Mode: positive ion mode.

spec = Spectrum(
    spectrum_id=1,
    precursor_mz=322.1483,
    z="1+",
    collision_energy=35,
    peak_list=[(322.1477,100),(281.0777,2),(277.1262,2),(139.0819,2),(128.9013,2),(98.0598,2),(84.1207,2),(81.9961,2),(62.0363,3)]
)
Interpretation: Neutral losses: CH3NO to 277.1262. Best ion formula, uncertain: C12H21N5NaO4+. This scan alone may not settle the call. It comes off at 9.8 min.

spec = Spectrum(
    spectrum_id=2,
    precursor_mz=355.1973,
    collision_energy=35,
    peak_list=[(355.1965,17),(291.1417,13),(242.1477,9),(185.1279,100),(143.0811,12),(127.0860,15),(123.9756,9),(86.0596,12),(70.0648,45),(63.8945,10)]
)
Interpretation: Unknown. It comes off at 9.7 min.

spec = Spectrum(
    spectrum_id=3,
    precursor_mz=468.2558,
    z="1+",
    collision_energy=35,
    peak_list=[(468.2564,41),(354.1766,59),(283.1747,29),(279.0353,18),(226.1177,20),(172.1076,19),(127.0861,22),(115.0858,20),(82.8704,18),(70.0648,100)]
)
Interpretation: Best ion formula, uncertain: C20H34N7O6+. This scan alone may not settle the call. It comes off at 9.8 min.

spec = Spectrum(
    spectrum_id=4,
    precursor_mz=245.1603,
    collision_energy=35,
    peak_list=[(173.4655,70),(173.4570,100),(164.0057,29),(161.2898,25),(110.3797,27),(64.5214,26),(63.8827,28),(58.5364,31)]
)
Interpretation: Best ion formula, uncertain: C10H21N4O3+. This scan alone may not settle the call. Much of the strong signal is not assigned to this ion. It comes off at 9.6 min.

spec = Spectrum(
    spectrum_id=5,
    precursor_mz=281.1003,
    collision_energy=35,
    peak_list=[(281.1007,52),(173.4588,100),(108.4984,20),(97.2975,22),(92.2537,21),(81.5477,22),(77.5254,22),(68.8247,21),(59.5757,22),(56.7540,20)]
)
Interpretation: Composition C10H18KN4O3+; not identified further. This ion alone may not settle the call. Much of the strong signal is not assigned to this ion. It comes off at 9.7 min.

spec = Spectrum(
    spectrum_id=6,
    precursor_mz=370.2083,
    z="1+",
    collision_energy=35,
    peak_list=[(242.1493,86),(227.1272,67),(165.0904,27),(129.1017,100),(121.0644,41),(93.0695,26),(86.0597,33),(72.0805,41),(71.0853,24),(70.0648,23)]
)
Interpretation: No confident match or formula. It comes off at 9.9 min.

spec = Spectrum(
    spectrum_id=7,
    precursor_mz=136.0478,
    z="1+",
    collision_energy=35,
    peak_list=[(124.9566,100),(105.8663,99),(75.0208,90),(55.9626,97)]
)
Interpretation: Best ion formula, uncertain: C4H7N3NaO+. It comes off at 9.9 min.

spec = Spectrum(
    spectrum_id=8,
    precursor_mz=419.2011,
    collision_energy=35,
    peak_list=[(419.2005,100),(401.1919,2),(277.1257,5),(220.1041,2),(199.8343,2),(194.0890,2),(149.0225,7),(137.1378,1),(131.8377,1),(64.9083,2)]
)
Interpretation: Ion C17H28N6NaO5+, likely [M+Na]+ of C17H28N6O5; structure open. This ion alone may not settle the call. It comes off at 9.7 min.

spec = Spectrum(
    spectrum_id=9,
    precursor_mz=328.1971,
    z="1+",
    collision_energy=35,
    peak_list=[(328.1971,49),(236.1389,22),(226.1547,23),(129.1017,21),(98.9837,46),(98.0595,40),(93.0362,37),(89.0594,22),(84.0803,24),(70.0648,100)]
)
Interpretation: Fragments: 226.1547 C11H20N3O2+, 98.0595 C5H8NO+, 84.0803 C5H10N+, 70.0648 C4H8N+. Ion C14H26N5O4+, likely [M+H]+ of C14H25N5O4; structure open. It comes off at 9.7 min.
Candidates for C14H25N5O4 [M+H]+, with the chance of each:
NCCCCC(NC(=O)C1CCCN1C=O)C(=O)NCC(N)=O (in silico) (0.22)
something else (0.78)

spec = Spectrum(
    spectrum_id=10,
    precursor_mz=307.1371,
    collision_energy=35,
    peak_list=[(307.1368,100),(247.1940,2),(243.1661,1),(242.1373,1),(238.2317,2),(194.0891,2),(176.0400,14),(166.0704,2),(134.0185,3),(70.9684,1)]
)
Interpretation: Best ion formula, uncertain: C12H20N4NaO4+. This scan alone may not settle the call. It comes off at 9.8 min.

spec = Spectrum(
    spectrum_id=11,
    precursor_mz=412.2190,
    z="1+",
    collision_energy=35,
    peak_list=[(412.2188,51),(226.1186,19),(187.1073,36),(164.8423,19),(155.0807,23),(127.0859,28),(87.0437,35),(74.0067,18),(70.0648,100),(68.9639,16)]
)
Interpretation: Ion C18H30N5O6+, likely [M+H]+ of C18H29N5O6; structure open. Likely class: Polypeptides. This scan alone may not settle the call. It comes off at 9.7 min.
Candidates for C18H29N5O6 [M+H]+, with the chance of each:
CC(NC(=O)C1CCCN1C(=O)CNC(=O)C(C)NC(=O)C1CCCN1)C(=O)O (in silico) (0.10)
something else (0.90)

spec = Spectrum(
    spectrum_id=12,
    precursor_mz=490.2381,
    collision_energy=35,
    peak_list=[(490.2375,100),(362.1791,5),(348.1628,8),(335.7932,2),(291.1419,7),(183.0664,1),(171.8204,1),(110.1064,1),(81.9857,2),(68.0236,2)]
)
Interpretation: Best ion formula, uncertain: C20H33N7NaO6+. This ion alone may not settle the call. It comes off at 9.8 min.

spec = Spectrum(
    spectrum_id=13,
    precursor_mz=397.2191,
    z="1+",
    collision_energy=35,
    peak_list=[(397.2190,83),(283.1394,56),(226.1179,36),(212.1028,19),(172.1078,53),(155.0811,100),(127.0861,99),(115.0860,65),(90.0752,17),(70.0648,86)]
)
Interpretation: Ion C17H29N6O5+, likely [M+H]+ of C17H28N6O5; structure open. It comes off at 9.7 min.
Candidates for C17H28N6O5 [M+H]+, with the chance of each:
NCC(=O)N1CCCC1C(=O)NC(CCC(N)=O)C(=O)N1CCCC1C(N)=O (in silico) (0.16)
CC(NC(=O)C1CCCN1C(=O)CN)C(=O)NCC(=O)N1CCCC1C(N)=O (0.09)
something else (0.75)

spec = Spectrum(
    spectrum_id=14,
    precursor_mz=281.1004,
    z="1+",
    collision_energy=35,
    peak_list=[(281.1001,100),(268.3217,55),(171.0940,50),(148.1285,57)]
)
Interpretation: Composition C10H18KN4O3+; not identified further. This ion alone may not settle the call. Much of the strong signal is not assigned to this ion. It comes off at 9.6 min.

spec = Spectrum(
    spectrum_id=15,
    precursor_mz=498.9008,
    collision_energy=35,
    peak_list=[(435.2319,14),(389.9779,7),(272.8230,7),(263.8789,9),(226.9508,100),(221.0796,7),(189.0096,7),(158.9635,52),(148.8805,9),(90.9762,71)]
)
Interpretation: Reads as salt cluster ion (C7H3O10F6Na6+). It comes off at 9.7 min.

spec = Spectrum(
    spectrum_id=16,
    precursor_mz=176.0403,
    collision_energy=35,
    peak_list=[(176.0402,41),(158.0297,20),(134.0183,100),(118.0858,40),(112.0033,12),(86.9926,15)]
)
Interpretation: Neutral losses: H2O to 158.0297. It comes off at 9.8 min.

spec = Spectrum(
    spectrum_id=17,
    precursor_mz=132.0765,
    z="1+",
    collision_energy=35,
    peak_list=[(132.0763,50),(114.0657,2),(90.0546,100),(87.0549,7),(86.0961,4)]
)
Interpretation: Likely Creatine, CN(CC(=O)O)C(=N)N (C4H9N3O2, [M+H]+). Likely class: Carboxylic acids and derivatives. It comes off at 9.8 min.
Candidates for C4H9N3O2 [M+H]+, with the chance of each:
Creatine, CN(CC(=O)O)C(=N)N (0.85)
something else (0.15)

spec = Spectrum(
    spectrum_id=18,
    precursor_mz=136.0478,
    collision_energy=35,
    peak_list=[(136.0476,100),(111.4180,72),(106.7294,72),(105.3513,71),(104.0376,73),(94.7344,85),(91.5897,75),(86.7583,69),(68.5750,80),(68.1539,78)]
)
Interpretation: Best ion formula, uncertain: C4H7N3NaO+. This ion alone may not settle the call. Much of the strong signal is not assigned to this ion. It comes off at 9.8 min.

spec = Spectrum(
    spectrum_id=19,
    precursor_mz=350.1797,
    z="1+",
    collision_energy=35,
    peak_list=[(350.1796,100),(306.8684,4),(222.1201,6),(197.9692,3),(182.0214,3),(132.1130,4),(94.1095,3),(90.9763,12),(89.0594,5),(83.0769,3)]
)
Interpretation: Best ion formula, uncertain: C14H25N5NaO4+. This ion alone may not settle the call. It comes off at 9.8 min.

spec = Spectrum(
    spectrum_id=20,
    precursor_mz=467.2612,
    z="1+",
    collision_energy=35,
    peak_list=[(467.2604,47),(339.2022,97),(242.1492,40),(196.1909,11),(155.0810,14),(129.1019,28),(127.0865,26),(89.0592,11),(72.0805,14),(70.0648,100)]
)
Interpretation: Not annotated. It comes off at 9.9 min.

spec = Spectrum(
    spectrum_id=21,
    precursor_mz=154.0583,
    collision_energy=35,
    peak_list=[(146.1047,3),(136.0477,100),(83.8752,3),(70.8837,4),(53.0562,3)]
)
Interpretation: Neutral losses: H2O to 136.0477. Ion C4H9N3NaO2+, likely [M+Na]+ of C4H9N3O2; structure open. It comes off at 9.8 min.
Candidates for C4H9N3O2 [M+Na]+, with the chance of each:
Creatine, CN(CC(=O)O)C(=N)N (0.48)
something else (0.52)

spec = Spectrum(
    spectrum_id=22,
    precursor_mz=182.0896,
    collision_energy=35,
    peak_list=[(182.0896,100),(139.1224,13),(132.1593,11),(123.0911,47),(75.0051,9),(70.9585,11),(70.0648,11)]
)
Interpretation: Best ion formula, uncertain: C6H13N3NaO2+. This ion alone may not settle the call. It comes off at 9.7 min.

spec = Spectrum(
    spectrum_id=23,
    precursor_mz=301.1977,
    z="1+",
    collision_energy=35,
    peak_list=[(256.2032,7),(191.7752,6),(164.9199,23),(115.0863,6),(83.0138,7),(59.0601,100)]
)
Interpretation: No annotation. It comes off at 9.6 min.

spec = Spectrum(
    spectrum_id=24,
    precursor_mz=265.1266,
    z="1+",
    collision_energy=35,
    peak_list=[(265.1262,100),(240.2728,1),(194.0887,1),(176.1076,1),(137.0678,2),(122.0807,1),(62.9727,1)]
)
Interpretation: Best ion formula, uncertain: C10H18N4NaO3+. This scan alone may not settle the call. It comes off at 9.6 min.

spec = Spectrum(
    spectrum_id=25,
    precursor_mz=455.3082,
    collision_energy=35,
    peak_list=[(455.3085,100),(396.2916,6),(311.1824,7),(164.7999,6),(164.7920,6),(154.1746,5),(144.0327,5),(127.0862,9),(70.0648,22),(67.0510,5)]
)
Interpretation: Unknown. It comes off at 9.8 min.

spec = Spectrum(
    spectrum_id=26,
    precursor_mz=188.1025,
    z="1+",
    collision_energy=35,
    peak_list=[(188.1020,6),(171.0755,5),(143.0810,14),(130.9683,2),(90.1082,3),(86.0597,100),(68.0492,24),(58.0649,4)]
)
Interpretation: Neutral losses: CH3NO to 143.0810. Assigned ions: 171.0755 C7H11N2O3+, 143.0810 C6H11N2O2+, 86.0597 C4H8NO+, 68.0492 C4H6N+. [M+H]+ of C7H13N3O3; a weak lead is N-(2-amino-2-oxoethyl)-4-hydroxypyrrolidine-2-carboxamide, NC(=O)CNC(=O)C1CC(O)CN1 or something close to it. Likely class: Carboxylic acids and derivatives. It comes off at 9.8 min.
Candidates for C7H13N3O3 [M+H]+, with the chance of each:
N-(2-amino-2-oxoethyl)-4-hydroxypyrrolidine-2-carboxamide, NC(=O)CNC(=O)C1CC(O)CN1 (0.67)
something else (0.33)

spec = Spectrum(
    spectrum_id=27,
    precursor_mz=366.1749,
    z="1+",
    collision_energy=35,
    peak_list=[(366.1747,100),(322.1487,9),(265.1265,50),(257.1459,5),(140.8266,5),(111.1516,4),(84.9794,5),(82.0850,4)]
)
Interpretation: Unknown. It comes off at 9.7 min.

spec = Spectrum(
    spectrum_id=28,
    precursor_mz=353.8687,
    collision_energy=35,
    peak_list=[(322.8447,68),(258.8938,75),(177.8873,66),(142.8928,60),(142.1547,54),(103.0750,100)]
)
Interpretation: Reads as inorganic or metal-containing ion. It comes off at 9.6 min.

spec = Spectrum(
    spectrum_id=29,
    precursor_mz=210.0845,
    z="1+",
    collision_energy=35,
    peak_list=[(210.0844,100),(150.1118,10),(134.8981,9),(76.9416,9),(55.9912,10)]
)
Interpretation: Composition C7H13N3NaO3+; not identified further. This ion alone may not settle the call. It comes off at 9.8 min.

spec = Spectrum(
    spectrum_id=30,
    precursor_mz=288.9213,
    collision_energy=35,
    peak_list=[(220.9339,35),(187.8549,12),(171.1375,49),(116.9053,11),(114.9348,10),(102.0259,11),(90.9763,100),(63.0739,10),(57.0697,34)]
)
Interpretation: No annotation. It comes off at 9.8 min.

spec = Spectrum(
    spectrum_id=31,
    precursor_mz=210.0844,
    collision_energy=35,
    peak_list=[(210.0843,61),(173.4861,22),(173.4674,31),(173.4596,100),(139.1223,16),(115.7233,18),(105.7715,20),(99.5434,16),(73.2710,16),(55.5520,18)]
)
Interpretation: Composition C7H13N3NaO3+; not identified further. This ion alone may not settle the call. Much of the strong signal is not assigned to this ion. It comes off at 9.9 min.

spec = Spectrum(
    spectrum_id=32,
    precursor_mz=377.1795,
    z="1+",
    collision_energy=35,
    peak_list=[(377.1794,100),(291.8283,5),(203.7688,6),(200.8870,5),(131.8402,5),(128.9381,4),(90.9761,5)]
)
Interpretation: Composition C16H26N4NaO5+; not identified further. This ion alone may not settle the call. It comes off at 9.7 min.

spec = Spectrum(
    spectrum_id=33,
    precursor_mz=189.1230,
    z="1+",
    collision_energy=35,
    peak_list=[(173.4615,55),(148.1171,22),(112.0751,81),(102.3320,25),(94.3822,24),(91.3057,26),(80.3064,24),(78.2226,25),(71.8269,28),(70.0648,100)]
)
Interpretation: Composition C8H17N2O3+; not identified further. Much of the strong signal is not assigned to this ion. It comes off at 9.7 min.

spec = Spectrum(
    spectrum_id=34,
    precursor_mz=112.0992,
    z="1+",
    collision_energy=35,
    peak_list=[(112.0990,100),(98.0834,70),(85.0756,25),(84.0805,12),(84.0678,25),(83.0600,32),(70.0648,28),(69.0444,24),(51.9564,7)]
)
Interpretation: Neutral losses: C2H4 to 84.0678. It comes off at 9.7 min.

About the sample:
Sample origin: Homo sapiens
Mass spectrometer: Obitrap ID-X Tribrid
This injection: material: tibial bone; decomposition stage: Fresh; method: HILIC, positive ESI, metabolomics; clinical group: deceased body donor; time: 2-10 days (fresh, pre-placement)
Study: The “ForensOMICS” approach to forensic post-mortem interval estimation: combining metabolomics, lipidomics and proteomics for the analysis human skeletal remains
